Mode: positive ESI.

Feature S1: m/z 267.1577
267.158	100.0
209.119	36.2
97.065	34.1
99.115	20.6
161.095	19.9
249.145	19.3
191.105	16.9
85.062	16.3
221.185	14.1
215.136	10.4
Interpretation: Tentative composition C15H23O4+. Observed at 8.9 min.

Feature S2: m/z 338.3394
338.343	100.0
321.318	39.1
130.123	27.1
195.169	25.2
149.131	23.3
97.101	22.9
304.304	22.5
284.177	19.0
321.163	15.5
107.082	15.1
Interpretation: Tentative composition C22H44NO+. This scan alone may not settle the call. Observed at 9.4 min.

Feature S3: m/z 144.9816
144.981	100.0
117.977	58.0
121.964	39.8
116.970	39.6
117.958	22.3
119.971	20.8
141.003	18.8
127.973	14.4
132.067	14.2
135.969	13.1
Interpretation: Likely inorganic or metal-containing ion. Observed at 10.0 min.

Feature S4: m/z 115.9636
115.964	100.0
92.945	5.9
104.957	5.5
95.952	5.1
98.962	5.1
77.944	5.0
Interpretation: Likely inorganic or metal-containing ion. This scan alone may not settle the call. Observed at 10.0 min.

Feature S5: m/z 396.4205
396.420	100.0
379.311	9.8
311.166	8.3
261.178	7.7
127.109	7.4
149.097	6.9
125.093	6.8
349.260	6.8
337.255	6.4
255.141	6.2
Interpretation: Tentative composition C26H54NO+. This scan alone may not settle the call. Observed at 9.5 min.

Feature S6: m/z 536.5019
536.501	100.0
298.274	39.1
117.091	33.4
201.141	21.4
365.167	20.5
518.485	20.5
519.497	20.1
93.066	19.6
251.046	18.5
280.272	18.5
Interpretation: Composition C34H66NO3+; not identified further. This scan alone may not settle the call. Some main peaks are unassigned, so the spectrum may be mixed. Observed at 8.9 min.

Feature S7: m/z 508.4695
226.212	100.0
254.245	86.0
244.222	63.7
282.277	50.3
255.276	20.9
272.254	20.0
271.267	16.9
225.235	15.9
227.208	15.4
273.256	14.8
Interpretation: Tentative composition C32H62NO3+. This scan alone may not settle the call. Some main peaks are unassigned, so the spectrum may be mixed. Observed at 9.7 min.

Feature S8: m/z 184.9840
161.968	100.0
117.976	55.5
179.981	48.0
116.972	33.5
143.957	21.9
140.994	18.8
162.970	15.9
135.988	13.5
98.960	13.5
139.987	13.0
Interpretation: Likely inorganic or metal-containing ion. Observed at 10.0 min.

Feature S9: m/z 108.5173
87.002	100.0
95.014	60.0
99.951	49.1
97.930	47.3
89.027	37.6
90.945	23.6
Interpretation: Likely inorganic or metal-containing ion. This scan alone may not settle the call. Observed at 10.0 min.

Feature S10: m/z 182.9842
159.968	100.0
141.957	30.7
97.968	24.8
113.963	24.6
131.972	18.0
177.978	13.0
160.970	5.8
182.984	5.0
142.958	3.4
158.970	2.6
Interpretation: Likely inorganic or metal-containing ion. Observed at 10.0 min.

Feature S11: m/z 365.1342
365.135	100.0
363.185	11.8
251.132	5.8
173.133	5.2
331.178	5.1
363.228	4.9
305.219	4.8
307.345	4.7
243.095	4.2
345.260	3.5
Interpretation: Tentative composition C20H22NaO5+. This ion alone may not settle the call. Observed at 9.9 min.

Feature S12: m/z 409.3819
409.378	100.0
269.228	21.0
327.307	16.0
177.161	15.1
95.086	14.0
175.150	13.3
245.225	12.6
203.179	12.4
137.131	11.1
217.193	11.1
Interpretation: By mass alone: 95.086 C7H11+. Observed at 9.2 min.

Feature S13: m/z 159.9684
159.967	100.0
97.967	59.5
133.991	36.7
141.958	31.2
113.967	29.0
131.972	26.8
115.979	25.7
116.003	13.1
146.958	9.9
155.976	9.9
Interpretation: Likely inorganic or metal-containing ion. Observed at 10.0 min.

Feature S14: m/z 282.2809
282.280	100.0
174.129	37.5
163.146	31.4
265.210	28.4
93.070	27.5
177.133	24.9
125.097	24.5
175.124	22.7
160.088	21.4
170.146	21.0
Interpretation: Tentative composition C18H36NO+. This scan alone may not settle the call. Some main peaks are unassigned, so the spectrum may be mixed. Observed at 9.5 min.

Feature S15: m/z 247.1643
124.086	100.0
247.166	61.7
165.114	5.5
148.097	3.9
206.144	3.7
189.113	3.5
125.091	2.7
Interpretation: Tentative composition C12H19N6+. Observed at 10.0 min.
Peak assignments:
  124.086 C6H10N3+
  165.114 C8H13N4+ (C4H6N2 lost)
  247.166 C12H19N6+ precursor

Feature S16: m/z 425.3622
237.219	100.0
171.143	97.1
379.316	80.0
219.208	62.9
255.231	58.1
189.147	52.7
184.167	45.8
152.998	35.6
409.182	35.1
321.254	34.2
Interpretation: A weak lead: FA 16:1 ester of 3-hydroxydecanoic acid, C26H48O4, [M+H]+. Some main peaks are unassigned, so the spectrum may be mixed. Observed at 9.0 min.

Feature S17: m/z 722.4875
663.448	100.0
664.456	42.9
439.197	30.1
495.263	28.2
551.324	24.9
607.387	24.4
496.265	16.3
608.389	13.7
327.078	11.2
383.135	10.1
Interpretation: Tentative composition C44H69NO5P+. Observed at 9.2 min.
Peak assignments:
  495.263 C30H40O4P+
  551.324 C34H48O4P+
  607.387 C38H56O4P+
  608.389 C37H55NO4P+
  663.448 C42H64O4P+ (C2H5NO lost)

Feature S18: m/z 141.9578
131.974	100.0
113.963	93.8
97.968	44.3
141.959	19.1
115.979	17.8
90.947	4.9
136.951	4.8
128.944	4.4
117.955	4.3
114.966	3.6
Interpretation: Likely inorganic or metal-containing ion. Observed at 10.0 min.

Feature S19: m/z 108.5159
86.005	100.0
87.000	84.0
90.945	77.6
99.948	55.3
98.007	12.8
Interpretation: Likely inorganic or metal-containing ion. This scan alone may not settle the call. Observed at 10.0 min.

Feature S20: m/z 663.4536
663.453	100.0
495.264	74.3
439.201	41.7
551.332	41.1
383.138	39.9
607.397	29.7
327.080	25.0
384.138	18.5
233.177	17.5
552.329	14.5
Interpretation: C42H64O4P+; most likely C42H63O4P as [M+H]+. No structure assigned. Observed at 9.2 min.

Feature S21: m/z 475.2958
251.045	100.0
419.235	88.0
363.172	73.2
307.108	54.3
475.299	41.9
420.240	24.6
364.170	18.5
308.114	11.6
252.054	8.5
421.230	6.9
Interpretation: C28H44O4P+; most likely C28H43O4P as [M+H]+. No structure assigned. Observed at 9.1 min.
Possible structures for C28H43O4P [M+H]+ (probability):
  bis(2,4-ditert-butylphenyl) hydrogen phosphate, CC(C)(C)c1ccc(OP(=O)(O)Oc2ccc(C(C)(C)C)cc2C(C)(C)C)c(C(C)(C)C)c1 (0.30)
  bis(2,6-ditert-butylphenyl) hydrogen phosphate, CC(C)(C)c1cccc(C(C)(C)C)c1OP(=O)(O)Oc1c(C(C)(C)C)cccc1C(C)(C)C (0.07)
  CC(C)(C)CC(C)(C)c1ccc(OP(=O)(O)Oc2ccc(C(C)(C)CC(C)(C)C)cc2)cc1 (0.04)
  bis(3,5-ditert-butylphenyl) hydrogen phosphate, CC(C)(C)c1cc(OP(=O)(O)Oc2cc(C(C)(C)C)cc(C(C)(C)C)c2)cc(C(C)(C)C)c1 (0.03)
  something else (0.56)
Peak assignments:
  251.045 C12H12O4P+
  307.108 C16H20O4P+
  363.172 C20H28O4P+
  419.235 C24H36O4P+ (C4H8 lost)
  475.299 C28H44O4P+ precursor

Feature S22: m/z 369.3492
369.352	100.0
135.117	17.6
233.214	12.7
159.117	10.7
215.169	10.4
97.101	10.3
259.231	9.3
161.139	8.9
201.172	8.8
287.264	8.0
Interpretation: Composition C27H45+; not identified further. This scan alone may not settle the call. Observed at 9.6 min.

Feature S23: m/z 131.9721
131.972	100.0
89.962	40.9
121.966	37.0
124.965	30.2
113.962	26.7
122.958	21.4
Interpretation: Likely inorganic or metal-containing ion. This scan alone may not settle the call. Observed at 10.0 min.

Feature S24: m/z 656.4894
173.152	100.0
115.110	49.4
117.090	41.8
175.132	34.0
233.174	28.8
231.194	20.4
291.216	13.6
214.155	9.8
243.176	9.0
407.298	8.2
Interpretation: C33H70NO11+; most likely C33H66O11 as [M+NH4]+. No structure assigned. Observed at 9.2 min.
Peak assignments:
  115.110 C7H15O+
  117.090 C6H13O2+
  173.152 C10H21O2+
  175.132 C9H19O3+
  231.194 C13H27O3+
  233.174 C12H25O4+
  243.176 C17H23O+
  291.216 C15H31O5+
  407.298 C21H43O7+

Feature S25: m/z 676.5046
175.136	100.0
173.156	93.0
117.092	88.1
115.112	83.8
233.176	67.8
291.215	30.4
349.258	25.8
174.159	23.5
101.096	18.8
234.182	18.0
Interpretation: By mass alone: 117.092 C6H13O2+. Observed at 9.5 min.

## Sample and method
Organism: Homo sapiens
Mass spectrometer: maXis
Preparation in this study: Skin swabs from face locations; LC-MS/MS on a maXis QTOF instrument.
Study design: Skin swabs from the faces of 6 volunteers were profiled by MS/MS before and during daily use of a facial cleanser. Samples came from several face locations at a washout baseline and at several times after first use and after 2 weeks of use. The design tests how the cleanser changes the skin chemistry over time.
Run details: material: facial skin swab; treatment: Colgate facial cleanser; time: day 1, 4 hours after first use
Project: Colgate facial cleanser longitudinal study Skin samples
